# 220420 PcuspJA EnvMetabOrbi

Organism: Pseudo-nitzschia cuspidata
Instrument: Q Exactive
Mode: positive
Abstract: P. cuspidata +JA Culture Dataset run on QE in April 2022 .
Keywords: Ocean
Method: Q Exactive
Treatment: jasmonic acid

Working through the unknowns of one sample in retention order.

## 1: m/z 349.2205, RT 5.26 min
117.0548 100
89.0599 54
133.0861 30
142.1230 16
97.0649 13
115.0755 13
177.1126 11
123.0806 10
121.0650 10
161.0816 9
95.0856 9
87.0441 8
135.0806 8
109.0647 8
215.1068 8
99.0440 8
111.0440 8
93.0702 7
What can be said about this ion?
By mass alone: 142.1230 C8H16NO+, 135.0806 C9H11O+, 121.0650 C8H9O+, 117.0548 C5H9O3+, 115.0755 C6H11O2+, 111.0440 C6H7O2+, 109.0647 C7H9O+, 99.0440 C5H7O2+, 97.0649 C6H9O+, 95.0856 C7H11+, 93.0702 C7H9+, 89.0599 C4H9O2+, 87.0441 C4H7O2+.

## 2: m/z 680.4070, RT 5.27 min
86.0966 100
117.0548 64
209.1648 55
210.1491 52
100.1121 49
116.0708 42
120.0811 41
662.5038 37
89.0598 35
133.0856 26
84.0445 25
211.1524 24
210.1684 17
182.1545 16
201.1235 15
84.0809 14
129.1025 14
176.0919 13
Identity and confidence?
By mass alone: 129.1025 C6H13N2O+, 120.0811 C8H10N+, 117.0548 C5H9O3+, 116.0708 C5H10NO2+, 100.1121 C6H14N+, 89.0598 C4H9O2+, 86.0966 C5H12N+, 84.0809 C5H10N+, 84.0445 C4H6NO+.

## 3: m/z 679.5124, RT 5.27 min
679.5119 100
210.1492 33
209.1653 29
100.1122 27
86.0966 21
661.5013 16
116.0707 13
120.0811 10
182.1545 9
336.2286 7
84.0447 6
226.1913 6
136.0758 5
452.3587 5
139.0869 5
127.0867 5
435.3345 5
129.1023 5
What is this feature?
C36H67N6O6+; most likely C36H66N6O6 as [M+H]+. No structure assigned. Confidence 0.72.
Assigned peaks: 84.0447 = C4H6NO+ | 86.0966 = C5H12N+ | 100.1122 = C6H14N+ | 116.0707 = C5H10NO2+ | 120.0811 = C8H10N+ | 127.0867 = C6H11N2O+ | 129.1023 = C6H13N2O+ | 136.0758 = C8H10NO+ | 139.0869 = C7H11N2O+ | 182.1545 = C11H20NO+ | 209.1653 = C12H21N2O+ | 210.1492 = C12H20NO2+ | 226.1913 = C12H24N3O+ | 336.2286 = C18H30N3O3+ | 452.3587 = C24H46N5O3+ | 661.5013 = C36H65N6O5+ loss of H2O | 679.5119 = C36H67N6O6+ (precursor)

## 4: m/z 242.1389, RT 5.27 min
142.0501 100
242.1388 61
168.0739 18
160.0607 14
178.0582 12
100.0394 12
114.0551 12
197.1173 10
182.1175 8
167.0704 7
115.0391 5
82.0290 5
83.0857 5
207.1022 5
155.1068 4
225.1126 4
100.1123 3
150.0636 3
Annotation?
C12H20NO4+; most likely C12H19NO4 as [M+H]+. No structure assigned. Confidence 0.73.
Assigned peaks: 82.0290 = C4H4NO+ | 83.0857 = C6H11+ | 100.0394 = C4H6NO2+ | 114.0551 = C5H8NO2+ | 115.0391 = C5H7O3+ | 142.0501 = C6H8NO3+ | 155.1068 = C9H15O2+ loss of C3H5NO2 | 160.0607 = C6H10NO4+ loss of C6H10 | 167.0704 = C9H11O3+ loss of C3H9NO | 182.1175 = C10H16NO2+ loss of C2H4O2 | 197.1173 = C11H17O3+ loss of CH3NO | 207.1022 = C12H15O3+ loss of H2O + NH3 | 225.1126 = C12H17O4+ loss of NH3 | 242.1388 = C12H20NO4+ (precursor)

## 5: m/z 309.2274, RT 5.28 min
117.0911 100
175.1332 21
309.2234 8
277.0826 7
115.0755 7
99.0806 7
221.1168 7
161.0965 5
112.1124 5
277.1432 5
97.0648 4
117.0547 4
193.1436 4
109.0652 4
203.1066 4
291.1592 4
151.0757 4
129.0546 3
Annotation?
Tentative composition C15H33O6+. Confidence 0.81.
Assigned peaks: 97.0648 = C6H9O+ | 99.0806 = C6H11O+ | 109.0652 = C7H9O+ | 115.0755 = C6H11O2+ | 117.0547 = C5H9O3+ | 117.0911 = C6H13O2+ | 161.0965 = C11H13O+ | 175.1332 = C9H19O3+ | 193.1436 = C9H21O4+
Chance of each structure for C15H32O6 [M+H]+: PPG (5), CC(O)COC(C)COC(C)COC(C)COC(C)CO: 0.13 | CC(O)COCC(C)OC(C)COCC(C)OC(C)CO: 0.03 | CC(O)COC(C)COCC(C)OCC(C)OCC(C)O: 0.03 | not listed: 0.81

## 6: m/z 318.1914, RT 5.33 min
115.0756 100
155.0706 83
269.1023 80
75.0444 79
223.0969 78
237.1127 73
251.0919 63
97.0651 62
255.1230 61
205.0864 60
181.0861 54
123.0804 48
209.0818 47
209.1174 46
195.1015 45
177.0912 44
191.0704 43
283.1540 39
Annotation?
Tentative composition C15H28NO6+. Confidence 0.56.
Assigned peaks: 75.0444 = C3H7O2+ | 97.0651 = C6H9O+ | 115.0756 = C6H11O2+ | 155.0706 = C8H11O3+ | 205.0864 = C12H13O3+ | 209.1174 = C12H17O3+ | 223.0969 = C12H15O4+ loss of C3H13NO2 | 237.1127 = C13H17O4+ loss of C2H11NO2 | 255.1230 = C13H19O5+ loss of C2H9NO | 283.1540 = C15H23O5+ loss of H2O + NH3

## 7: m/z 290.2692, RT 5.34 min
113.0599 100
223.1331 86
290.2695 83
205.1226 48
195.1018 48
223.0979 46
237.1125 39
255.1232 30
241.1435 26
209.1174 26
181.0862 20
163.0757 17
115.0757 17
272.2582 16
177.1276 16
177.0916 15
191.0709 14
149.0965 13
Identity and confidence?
Mass differences fit H2O to 272.2582.

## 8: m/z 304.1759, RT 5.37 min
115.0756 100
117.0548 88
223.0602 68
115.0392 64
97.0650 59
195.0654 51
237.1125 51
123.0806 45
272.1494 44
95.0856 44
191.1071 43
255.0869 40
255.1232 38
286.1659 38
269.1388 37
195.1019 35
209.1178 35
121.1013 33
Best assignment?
Tentative composition C14H26NO6+. Confidence 0.81.
Assigned peaks: 95.0856 = C7H11+ | 97.0650 = C6H9O+ | 115.0392 = C5H7O3+ | 115.0756 = C6H11O2+ | 117.0548 = C5H9O3+ | 191.1071 = C12H15O2+ | 195.1019 = C11H15O3+ | 209.1178 = C12H17O3+ loss of C2H9NO3 | 237.1125 = C13H17O4+ loss of CH9NO2 | 255.1232 = C13H19O5+ loss of CH7NO | 269.1388 = C14H21O5+ loss of H2O + NH3 | 272.1494 = C13H22NO5+ loss of CH4O | 286.1659 = C14H24NO5+ loss of H2O

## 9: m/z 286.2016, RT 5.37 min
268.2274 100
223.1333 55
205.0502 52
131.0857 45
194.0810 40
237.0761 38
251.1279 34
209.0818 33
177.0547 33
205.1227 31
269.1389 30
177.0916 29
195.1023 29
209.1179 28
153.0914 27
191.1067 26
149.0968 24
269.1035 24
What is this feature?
C15H28NO4+; most likely C15H24O4 as [M+NH4]+. No structure assigned. Much of the strong signal is not assigned to this ion.

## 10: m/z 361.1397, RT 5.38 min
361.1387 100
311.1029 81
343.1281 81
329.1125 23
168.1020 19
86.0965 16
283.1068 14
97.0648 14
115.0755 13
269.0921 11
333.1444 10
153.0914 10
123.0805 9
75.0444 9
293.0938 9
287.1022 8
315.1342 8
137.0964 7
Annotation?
C18H21N2O6+; most likely C18H20N2O6 as [M+H]+. No structure assigned. Confidence 0.83.
Assigned peaks: 75.0444 = C3H7O2+ | 86.0965 = C5H12N+ | 97.0648 = C6H9O+ | 115.0755 = C6H11O2+ | 137.0964 = C9H13O+ | 153.0914 = C9H13O2+ | 168.1020 = C9H14NO2+ | 269.0921 = C15H13N2O3+ loss of C3H8O3 | 287.1022 = C15H15N2O4+ loss of C3H6O2 | 311.1029 = C17H15N2O4+ loss of CH6O2 | 315.1342 = C17H19N2O4+ loss of CH2O2 | 333.1444 = C17H21N2O5+ loss of CO | 361.1387 = C18H21N2O6+ (precursor)

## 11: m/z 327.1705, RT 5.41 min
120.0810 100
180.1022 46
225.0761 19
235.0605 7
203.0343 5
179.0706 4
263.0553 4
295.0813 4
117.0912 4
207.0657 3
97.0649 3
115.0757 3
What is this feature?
Likely COC(=O)C(Cc1ccccc1)NC(=O)C(N)Cc1ccccc1 or a close isomer (C19H22N2O3, [M+H]+). Class: Carboxylic acids and derivatives. Confidence 0.74.
Assigned peaks: 120.0810 = C8H10N+ | 179.0706 = C10H11O3+ | 180.1022 = C10H14NO2+
Chance of each structure for C19H22N2O3 [M+H]+: COC(=O)C(Cc1ccccc1)NC(=O)C(N)Cc1ccccc1: 0.74 | not listed: 0.26

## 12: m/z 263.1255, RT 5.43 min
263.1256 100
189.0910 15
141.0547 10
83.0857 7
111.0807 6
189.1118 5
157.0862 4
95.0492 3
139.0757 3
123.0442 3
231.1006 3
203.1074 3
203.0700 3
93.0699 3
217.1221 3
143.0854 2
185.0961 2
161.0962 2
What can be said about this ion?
C13H20NaO4+; most likely C13H20O4 as [M+Na]+. No structure assigned. Another ion of the same compound would help confirm this. Confidence 0.88.
Assigned peaks: 83.0857 = C6H11+ | 93.0699 = C7H9+ | 95.0492 = C6H7O+ | 111.0807 = C7H11O+ | 123.0442 = C7H7O2+ | 139.0757 = C8H11O2+ | 141.0547 = C7H9O3+ | 143.0854 = C11H11+ | 157.0862 = C8H13O3+ | 161.0962 = C11H13O+ | 185.0961 = C13H13O+ loss of H7NaO3 | 189.0910 = C12H13O2+ loss of CH7NaO2 | 189.1118 = C9H17O4+ loss of C4H3Na | 203.1074 = C13H15O2+ loss of H5NaO2 | 263.1256 = C13H20NaO4+ (precursor)

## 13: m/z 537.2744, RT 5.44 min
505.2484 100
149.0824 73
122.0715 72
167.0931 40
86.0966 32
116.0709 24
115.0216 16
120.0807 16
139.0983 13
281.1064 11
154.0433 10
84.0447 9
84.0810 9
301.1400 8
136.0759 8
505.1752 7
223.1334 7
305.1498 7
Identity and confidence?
Mass differences fit CH4O to 505.2484. By mass alone: 167.0931 C7H11N4O+, 149.0824 C7H9N4+, 139.0983 C6H11N4+, 136.0759 C8H10NO+, 122.0715 C6H8N3+, 120.0807 C8H10N+, 116.0709 C5H10NO2+, 86.0966 C5H12N+, 84.0810 C5H10N+, 84.0447 C4H6NO+. Candidate ion formulas, none certain: C26H41N4O6S+ (score 0.21, explains 97%).

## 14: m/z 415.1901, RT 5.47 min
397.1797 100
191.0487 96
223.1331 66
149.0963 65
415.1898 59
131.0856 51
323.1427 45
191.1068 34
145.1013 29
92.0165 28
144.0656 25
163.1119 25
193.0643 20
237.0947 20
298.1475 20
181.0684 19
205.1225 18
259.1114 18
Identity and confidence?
C19H31N2O6S+; most likely C19H30N2O6S as [M+H]+. No structure assigned. Confidence 0.84.
Assigned peaks: 92.0165 = C2H6NOS+ | 131.0856 = C10H11+ | 144.0656 = C6H10NO3+ | 145.1013 = C11H13+ | 149.0963 = C10H13O+ | 163.1119 = C11H15O+ | 181.0684 = C10H13OS+ | 191.1068 = C12H15O2+ | 205.1225 = C13H17O2+ | 223.1331 = C13H19O3+ | 237.0947 = C13H17O2S+ | 259.1114 = C11H19N2O3S+ | 298.1475 = C15H24NO3S+ | 323.1427 = C16H23N2O3S+ loss of C3H8O3 | 397.1797 = C19H29N2O5S+ loss of H2O | 415.1898 = C19H31N2O6S+ (precursor)

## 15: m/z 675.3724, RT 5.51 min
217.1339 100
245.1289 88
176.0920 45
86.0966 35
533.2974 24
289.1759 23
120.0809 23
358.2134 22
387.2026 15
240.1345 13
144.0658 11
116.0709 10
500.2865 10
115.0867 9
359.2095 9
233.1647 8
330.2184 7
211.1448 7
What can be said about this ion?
By mass alone: 144.0658 C6H10NO3+, 120.0809 C8H10N+, 116.0709 C5H10NO2+, 115.0867 C5H11N2O+, 86.0966 C5H12N+.
